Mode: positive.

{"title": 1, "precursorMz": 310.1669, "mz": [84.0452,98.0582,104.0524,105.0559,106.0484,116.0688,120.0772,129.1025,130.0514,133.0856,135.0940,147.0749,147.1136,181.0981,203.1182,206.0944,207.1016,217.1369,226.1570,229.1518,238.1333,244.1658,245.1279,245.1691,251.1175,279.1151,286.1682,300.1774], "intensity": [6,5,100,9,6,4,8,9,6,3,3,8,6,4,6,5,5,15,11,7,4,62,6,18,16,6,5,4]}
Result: Fragments with one fitting formula: 147.0749 C5H11N2O3+, 106.0484 C3H8NO3+, 84.0452 C4H6NO+. It comes off at 142 s.

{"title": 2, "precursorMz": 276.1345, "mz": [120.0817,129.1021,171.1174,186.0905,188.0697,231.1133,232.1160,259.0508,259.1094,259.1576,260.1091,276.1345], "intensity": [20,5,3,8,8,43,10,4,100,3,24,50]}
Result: [M+H]+ of C14H17N3O3; a weak lead is Cyclo(S-Phe-S-Gln), NC(=O)CCC1NC(=O)C(Cc2ccccc2)NC1=O or something close to it. Likely class: Carboxylic acids and derivatives. (p = 0.62). It comes off at 103 s.
Candidates for C14H17N3O3 [M+H]+, with the chance of each: Cyclo(S-Phe-S-Gln), NC(=O)CCC1NC(=O)C(Cc2ccccc2)NC1=O, p=62%; something else, p=38%
Fragment ions: 276.1345 = C14H18N3O3+ precursor; 259.1094 = C14H15N2O3+ (loss of NH3); 231.1133 = C13H15N2O2+ (loss of CH3NO); 188.0697 = C11H10NO2+ (loss of C3H8N2O); 186.0905 = C12H12NO+ (loss of C2H6N2O2); 129.1021 = C6H13N2O+; 120.0817 = C8H10N+

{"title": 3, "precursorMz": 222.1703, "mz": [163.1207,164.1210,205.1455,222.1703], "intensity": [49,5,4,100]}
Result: Tentative formulas, best first: C10H24NO4+ 0.41. It comes off at 118 s.

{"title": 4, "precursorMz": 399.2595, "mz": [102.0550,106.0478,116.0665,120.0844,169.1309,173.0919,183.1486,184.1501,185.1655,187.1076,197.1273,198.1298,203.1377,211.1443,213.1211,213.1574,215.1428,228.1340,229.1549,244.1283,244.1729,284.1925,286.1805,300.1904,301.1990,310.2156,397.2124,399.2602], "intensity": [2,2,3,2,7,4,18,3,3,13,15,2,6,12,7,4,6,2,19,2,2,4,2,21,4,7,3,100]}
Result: Ion C19H35N4O5+, likely [M+H]+ of C19H34N4O5; structure open. (p = 0.81). It comes off at 133 s.
Fragment ions: 399.2602 = C19H35N4O5+ precursor; 300.1904 = C14H26N3O4+ (loss of C5H9NO); 286.1805 = C18H24NO2+; 244.1283 = C10H18N3O4+; 229.1549 = C11H21N2O3+; 228.1340 = C10H18N3O3+; 215.1428 = C15H19O+; 213.1574 = C11H21N2O2+; 211.1443 = C11H19N2O2+; 203.1377 = C9H19N2O3+; 197.1273 = C10H17N2O2+; 187.1076 = C8H15N2O3+; 185.1655 = C10H21N2O+; 183.1486 = C10H19N2O+; 173.0919 = C7H13N2O3+; 102.0550 = C4H8NO2+

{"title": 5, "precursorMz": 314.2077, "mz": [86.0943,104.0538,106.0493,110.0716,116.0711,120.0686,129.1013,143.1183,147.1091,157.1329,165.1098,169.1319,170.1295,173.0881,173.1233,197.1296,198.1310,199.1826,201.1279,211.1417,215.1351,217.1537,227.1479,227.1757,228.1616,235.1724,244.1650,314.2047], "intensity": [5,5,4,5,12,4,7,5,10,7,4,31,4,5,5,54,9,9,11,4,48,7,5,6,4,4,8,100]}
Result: Ion C15H28N3O4+, likely [M+H]+ of C15H27N3O4; structure open. A better scan would help confirm this. (p = 0.89). It comes off at 105 s.
Candidates for C15H27N3O4 [M+H]+, with the chance of each: Pro-Val-Val, CC(C)C(NC(=O)C(NC(=O)C1CCCN1)C(C)C)C(=O)O, p=42%; Val-Pro-Val, CC(C)C(N)C(=O)N1CCCC1C(=O)NC(C(=O)O)C(C)C, p=4%; something else, p=54%
Fragment ions: 314.2047 = C15H28N3O4+ precursor; 244.1650 = C11H22N3O3+ (loss of C4H6O); 227.1757 = C12H23N2O2+ (loss of C3H5NO2); 217.1537 = C10H21N2O3+ (loss of C5H7NO); 211.1417 = C11H19N2O2+; 201.1279 = C14H17O+; 199.1826 = C11H23N2O+; 197.1296 = C10H17N2O2+; 170.1295 = C8H16N3O+; 169.1319 = C9H17N2O+; 157.1329 = C8H17N2O+; 143.1183 = C7H15N2O+; 129.1013 = C6H13N2O+; 116.0711 = C5H10NO2+; 110.0716 = C5H8N3+; 106.0493 = C3H8NO3+

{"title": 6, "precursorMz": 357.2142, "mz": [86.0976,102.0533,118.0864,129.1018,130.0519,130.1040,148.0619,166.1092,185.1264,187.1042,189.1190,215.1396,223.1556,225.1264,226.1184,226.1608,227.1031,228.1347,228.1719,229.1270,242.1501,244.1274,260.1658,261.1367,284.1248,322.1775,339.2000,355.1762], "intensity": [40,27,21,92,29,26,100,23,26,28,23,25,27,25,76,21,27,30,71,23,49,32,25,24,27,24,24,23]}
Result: Ion C16H29N4O5+, likely [M+H]+ of C16H28N4O5; structure open. A better scan would help confirm this. (p = 0.85). It comes off at 131 s.
Candidates for C16H28N4O5 [M+H]+, with the chance of each: Pro-Gln-Ile, CCC(C)C(NC(=O)C(CCC(N)=O)NC(=O)C1CCCN1)C(=O)O, p=14%; something else, p=86%
Fragment ions: 339.2000 = C16H27N4O4+ (loss of H2O); 322.1775 = C16H24N3O4+ (loss of H2O + NH3); 284.1248 = C12H18N3O5+ (loss of C4H11N); 261.1367 = C13H17N4O2+ (loss of C3H12O3); 244.1274 = C10H18N3O4+; 242.1501 = C11H20N3O3+; 229.1270 = C9H17N4O3+; 228.1719 = C11H22N3O2+; 228.1347 = C10H18N3O3+; 227.1031 = C10H15N2O4+; 226.1184 = C10H16N3O3+; 215.1396 = C10H19N2O3+; 185.1264 = C9H17N2O2+; 148.0619 = C5H10NO4+; 129.1018 = C6H13N2O+; 118.0864 = C5H12NO2+; 86.0976 = C5H12N+

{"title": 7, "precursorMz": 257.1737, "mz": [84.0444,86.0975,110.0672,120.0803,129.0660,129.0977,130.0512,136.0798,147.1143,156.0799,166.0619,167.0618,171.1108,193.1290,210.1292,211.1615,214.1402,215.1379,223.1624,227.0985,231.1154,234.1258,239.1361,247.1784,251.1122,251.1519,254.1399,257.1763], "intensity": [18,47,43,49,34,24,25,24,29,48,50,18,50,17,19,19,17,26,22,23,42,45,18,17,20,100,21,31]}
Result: Fragments with one fitting formula: 86.0975 C5H12N+. Commonly read as 86.0975 (leucine or isoleucine immonium), though other structures fit. It comes off at 110 s.

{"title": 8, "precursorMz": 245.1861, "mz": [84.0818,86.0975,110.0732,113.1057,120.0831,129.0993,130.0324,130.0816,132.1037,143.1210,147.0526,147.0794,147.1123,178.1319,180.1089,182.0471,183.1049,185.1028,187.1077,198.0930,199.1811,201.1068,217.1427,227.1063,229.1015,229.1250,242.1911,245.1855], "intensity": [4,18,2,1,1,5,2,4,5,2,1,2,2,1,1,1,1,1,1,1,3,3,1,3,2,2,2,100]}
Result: Ion C12H25N2O3+, likely [M+H]+ of C12H24N2O3; structure open. Likely class: Carboxylic acids and derivatives. (p = 0.81). It comes off at 112 s.
Fragment ions: 245.1855 = C12H25N2O3+ precursor; 199.1811 = C11H23N2O+ (loss of CH2O2); 187.1077 = C8H15N2O3+ (loss of C4H10); 147.1123 = C6H15N2O2+ (loss of C6H10O); 113.1057 = C6H13N2+; 86.0975 = C5H12N+; 84.0818 = C5H10N+

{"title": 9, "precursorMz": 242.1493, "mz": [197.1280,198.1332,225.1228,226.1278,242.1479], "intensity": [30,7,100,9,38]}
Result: Likely CC(C)CC1NC(=O)C(CCC(N)=O)NC1=O or a close isomer (C11H19N3O3, [M+H]+). Likely class: Carboxylic acids and derivatives. (p = 0.72). It comes off at 104 s.
Candidates for C11H19N3O3 [M+H]+, with the chance of each: CC(C)CC1NC(=O)C(CCC(N)=O)NC1=O, p=72%; something else, p=28%
Fragment ions: 242.1479 = C11H20N3O3+ precursor; 225.1228 = C11H17N2O3+ (loss of NH3); 197.1280 = C10H17N2O2+ (loss of CH3NO)

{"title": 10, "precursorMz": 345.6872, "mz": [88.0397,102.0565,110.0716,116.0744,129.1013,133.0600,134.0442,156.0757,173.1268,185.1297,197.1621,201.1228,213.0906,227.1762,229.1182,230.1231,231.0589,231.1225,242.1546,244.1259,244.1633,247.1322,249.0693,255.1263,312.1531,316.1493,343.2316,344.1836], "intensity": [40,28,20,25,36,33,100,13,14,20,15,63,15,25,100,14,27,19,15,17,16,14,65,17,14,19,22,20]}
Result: Fragments with one fitting formula: 102.0565 C4H8NO2+, 88.0397 C3H6NO2+. It comes off at 105 s.

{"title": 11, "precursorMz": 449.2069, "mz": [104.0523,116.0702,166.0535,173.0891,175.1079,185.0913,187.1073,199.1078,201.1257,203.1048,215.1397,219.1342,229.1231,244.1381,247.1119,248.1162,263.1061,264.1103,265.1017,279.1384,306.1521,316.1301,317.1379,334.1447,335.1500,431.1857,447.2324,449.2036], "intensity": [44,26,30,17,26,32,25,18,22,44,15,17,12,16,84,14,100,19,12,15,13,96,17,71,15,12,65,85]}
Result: [M+H]+ of C18H32N4O7S; a weak lead is CSCCC(NC(=O)C(NC(=O)C(N)C(C)O)C(C)O)C(=O)N1CCCC1C(=O)O or something close to it. Likely class: Carboxylic acids and derivatives. (p = 0.51). It comes off at 108 s.
Candidates for C18H32N4O7S [M+H]+, with the chance of each: CSCCC(NC(=O)C(NC(=O)C(N)C(C)O)C(C)O)C(=O)N1CCCC1C(=O)O, p=38%; something else, p=62%
Fragment ions: 449.2036 = C18H33N4O7S+ precursor; 334.1447 = C13H24N3O5S+; 265.1017 = C9H17N2O7+; 263.1061 = C10H19N2O4S+; 244.1381 = C12H22NO2S+; 219.1342 = C9H19N2O4+; 215.1397 = C10H19N2O3+; 199.1078 = C9H15N2O3+; 187.1073 = C8H15N2O3+; 185.0913 = C8H13N2O3+; 175.1079 = C7H15N2O3+; 166.0535 = C5H12NO3S+; 116.0702 = C5H10NO2+; 104.0523 = C4H10NS+

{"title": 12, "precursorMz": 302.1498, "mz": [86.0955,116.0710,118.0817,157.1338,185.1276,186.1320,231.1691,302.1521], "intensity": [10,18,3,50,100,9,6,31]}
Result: Best ion formula, uncertain: C16H20N3O3+. This ion alone may not settle the call. It comes off at 120 s.

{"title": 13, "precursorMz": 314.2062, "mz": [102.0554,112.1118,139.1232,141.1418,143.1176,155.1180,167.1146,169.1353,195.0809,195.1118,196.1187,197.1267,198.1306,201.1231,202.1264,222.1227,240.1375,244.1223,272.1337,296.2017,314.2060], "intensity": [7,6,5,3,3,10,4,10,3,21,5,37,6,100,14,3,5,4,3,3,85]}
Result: Ion C15H28N3O4+, likely [M+H]+ of C15H27N3O4; structure open. (p = 0.74). It comes off at 136 s.
Fragment ions: 314.2060 = C15H28N3O4+ precursor; 201.1231 = C9H17N2O3+; 197.1267 = C10H17N2O2+; 195.1118 = C10H15N2O2+; 155.1180 = C8H15N2O+; 139.1232 = C8H15N2+; 112.1118 = C7H14N+; 102.0554 = C4H8NO2+

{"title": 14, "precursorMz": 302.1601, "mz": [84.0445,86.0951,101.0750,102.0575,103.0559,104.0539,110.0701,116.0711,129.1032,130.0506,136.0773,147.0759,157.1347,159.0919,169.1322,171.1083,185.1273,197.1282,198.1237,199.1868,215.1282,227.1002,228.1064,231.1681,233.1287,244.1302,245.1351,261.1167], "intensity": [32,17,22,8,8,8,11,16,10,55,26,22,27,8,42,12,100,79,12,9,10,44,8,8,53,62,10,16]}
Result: Fragments with one fitting formula: 116.0711 C5H10NO2+, 86.0951 C5H12N+. Commonly read as 86.0951 (leucine or isoleucine immonium), though other structures fit. It comes off at 129 s.

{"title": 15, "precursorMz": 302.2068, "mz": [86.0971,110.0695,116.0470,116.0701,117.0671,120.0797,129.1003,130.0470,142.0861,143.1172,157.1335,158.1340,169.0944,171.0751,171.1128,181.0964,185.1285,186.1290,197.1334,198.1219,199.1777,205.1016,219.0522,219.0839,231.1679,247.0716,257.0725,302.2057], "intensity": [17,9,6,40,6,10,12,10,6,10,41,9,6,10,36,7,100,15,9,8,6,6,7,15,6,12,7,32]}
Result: Ion C14H28N3O4+, likely [M+H]+ of C14H27N3O4; structure open. A better scan would help confirm this. (p = 0.93). It comes off at 123 s.
Candidates for C14H27N3O4 [M+H]+, with the chance of each: Ala-Leu-Val, CC(C)CC(NC(=O)C(C)N)C(=O)NC(C(=O)O)C(C)C, p=16%; Ala-Ile-Val, CCC(C)C(NC(=O)C(C)N)C(=O)NC(C(=O)O)C(C)C, p=8%; Ala-Val-Leu, CC(C)CC(NC(=O)C(NC(=O)C(C)N)C(C)C)C(=O)O, p=3%; something else, p=73%
Fragment ions: 302.2057 = C14H28N3O4+ precursor; 231.1679 = C11H23N2O3+ (loss of C3H5NO); 198.1219 = C9H16N3O2+; 185.1285 = C9H17N2O2+; 171.1128 = C8H15N2O2+; 171.0751 = C7H11N2O3+; 157.1335 = C8H17N2O+; 143.1172 = C7H15N2O+; 142.0861 = C7H12NO2+; 129.1003 = C6H13N2O+; 120.0797 = C8H10N+; 117.0671 = C4H9N2O2+; 116.0701 = C5H10NO2+; 110.0695 = C5H8N3+; 86.0971 = C5H12N+

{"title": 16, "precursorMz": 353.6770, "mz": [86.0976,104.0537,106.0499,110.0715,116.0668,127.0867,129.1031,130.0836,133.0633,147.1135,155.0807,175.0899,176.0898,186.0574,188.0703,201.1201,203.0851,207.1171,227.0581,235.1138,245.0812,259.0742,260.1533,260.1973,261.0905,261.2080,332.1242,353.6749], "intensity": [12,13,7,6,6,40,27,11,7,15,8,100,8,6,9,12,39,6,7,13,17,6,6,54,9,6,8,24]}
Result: Fragments with one fitting formula: 86.0976 C5H12N+. It comes off at 111 s.

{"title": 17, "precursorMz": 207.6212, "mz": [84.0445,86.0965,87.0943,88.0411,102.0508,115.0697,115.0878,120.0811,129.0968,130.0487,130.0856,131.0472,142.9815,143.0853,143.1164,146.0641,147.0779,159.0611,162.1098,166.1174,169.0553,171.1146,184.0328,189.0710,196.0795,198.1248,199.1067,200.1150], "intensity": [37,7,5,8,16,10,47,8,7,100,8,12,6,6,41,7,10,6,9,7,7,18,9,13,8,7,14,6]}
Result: Not annotated. It comes off at 105 s.

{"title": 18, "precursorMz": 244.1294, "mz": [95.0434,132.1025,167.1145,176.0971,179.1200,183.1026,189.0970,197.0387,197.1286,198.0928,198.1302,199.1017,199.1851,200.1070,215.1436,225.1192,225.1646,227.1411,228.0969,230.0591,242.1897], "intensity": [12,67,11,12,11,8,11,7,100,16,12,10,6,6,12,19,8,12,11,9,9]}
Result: Best ion formula, uncertain: C10H18N3O4+. A better scan would help confirm this. It comes off at 135 s.

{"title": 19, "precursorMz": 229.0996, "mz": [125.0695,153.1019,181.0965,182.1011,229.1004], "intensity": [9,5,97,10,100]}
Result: [M+H]+ of C10H16N2O2S; a weak lead is cyclo(methionylpropyl), CSCCC1NC(=O)C2CCCN2C1=O or something close to it. (p = 0.60). It comes off at 128 s.
Candidates for C10H16N2O2S [M+H]+, with the chance of each: cyclo(methionylpropyl), CSCCC1NC(=O)C2CCCN2C1=O, p=60%; something else, p=40%
Fragment ions: 229.1004 = C10H17N2O2S+ precursor; 181.0965 = C9H13N2O2+ (loss of CH4S); 153.1019 = C8H13N2O+ (loss of C2H4OS); 125.0695 = C6H9N2O+

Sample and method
Sample origin: Staphylococcus warneri
Mass spectrometer: maXis
Medium: Tryptic Soy Broth
Extract: methanol
Material: bacterial culture supernatant extract
Setting: healthy human skin isolate
Title: Staphylococcus healthy skin isolates
